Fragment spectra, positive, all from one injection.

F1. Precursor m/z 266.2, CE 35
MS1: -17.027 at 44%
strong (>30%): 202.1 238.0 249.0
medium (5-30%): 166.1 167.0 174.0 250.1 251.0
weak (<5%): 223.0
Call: Best ion formula, uncertain: C13H32NO4+. The call may need more than this one scan. tR 1807 s.

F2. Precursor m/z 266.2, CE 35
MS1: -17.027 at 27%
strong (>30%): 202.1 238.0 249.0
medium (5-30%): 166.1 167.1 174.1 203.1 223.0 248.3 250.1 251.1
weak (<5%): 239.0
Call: Best ion formula, uncertain: C13H32NO4+. The call may need more than this one scan. tR 1816 s.

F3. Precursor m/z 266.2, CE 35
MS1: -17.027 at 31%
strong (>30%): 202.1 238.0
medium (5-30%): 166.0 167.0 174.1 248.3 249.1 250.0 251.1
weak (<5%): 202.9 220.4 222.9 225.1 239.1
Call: Best ion formula, uncertain: C13H32NO4+. The call may need more than this one scan. tR 1835 s.

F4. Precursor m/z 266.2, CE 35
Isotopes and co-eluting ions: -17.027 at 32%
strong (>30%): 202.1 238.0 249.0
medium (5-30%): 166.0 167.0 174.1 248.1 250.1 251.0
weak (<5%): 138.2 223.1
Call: Best ion formula, uncertain: C13H32NO4+. The call may need more than this one scan. tR 1853 s.

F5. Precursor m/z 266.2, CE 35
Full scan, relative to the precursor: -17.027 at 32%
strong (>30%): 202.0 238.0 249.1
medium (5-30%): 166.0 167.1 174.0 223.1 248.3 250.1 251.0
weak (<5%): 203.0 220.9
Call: Best ion formula, uncertain: C13H32NO4+. The call may need more than this one scan. tR 1878 s.

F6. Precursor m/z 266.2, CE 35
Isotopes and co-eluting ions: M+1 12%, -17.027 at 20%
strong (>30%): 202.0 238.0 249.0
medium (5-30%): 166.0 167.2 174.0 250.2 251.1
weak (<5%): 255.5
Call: Best ion formula, uncertain: C13H32NO4+. The call may need more than this one scan. tR 1907 s.

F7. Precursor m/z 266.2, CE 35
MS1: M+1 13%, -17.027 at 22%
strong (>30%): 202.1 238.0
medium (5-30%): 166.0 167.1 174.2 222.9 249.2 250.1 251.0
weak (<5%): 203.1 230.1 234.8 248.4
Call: Best ion formula, uncertain: C13H32NO4+. The call may need more than this one scan. tR 1946 s.

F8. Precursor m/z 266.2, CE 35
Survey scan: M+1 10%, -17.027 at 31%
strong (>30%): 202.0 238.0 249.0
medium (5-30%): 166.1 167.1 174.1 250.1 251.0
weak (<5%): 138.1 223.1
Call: Best ion formula, uncertain: C13H32NO4+. The call may need more than this one scan. tR 1948 s.

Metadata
Study organism: Brassica oleracea var. capitata
Mass spectrometer: LTQ-FT (Thermo Fisher Scientific)
Sample metadata: cultivar: Satsukiou; tissue: leaf; organism: Brassica oleracea var. capitata
Dataset: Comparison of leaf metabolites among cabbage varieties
